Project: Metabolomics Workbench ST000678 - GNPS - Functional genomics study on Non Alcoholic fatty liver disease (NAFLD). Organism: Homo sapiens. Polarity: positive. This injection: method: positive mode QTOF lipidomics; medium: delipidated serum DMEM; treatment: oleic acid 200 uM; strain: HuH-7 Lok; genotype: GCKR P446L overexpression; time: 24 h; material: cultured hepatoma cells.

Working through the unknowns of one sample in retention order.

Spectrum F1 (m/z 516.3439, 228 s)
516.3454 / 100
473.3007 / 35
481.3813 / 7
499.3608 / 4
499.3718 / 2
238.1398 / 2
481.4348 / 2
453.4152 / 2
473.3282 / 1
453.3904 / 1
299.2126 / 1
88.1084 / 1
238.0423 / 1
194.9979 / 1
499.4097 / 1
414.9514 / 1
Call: Ion formula probably C25H52NNaO6P+. Estimated probability 0.75.
Peak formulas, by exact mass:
- 516.3454 C25H52NNaO6P+ precursor
- 473.3007 C23H47NaO6P+
- 238.1398 C11H21NNaO3+

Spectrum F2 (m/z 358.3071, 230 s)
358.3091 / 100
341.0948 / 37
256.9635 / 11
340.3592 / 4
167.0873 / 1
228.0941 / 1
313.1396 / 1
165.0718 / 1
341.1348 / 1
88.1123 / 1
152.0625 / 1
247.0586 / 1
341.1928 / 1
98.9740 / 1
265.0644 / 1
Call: Ion formula C22H41NNaO+; adduct and structure open. This ion alone may not settle the call.

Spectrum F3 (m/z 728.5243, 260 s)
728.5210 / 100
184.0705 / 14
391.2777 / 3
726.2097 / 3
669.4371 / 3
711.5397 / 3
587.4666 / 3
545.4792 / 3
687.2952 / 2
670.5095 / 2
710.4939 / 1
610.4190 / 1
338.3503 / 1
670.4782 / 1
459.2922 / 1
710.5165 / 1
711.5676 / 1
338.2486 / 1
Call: Ion formula probably C40H75NO8P+.
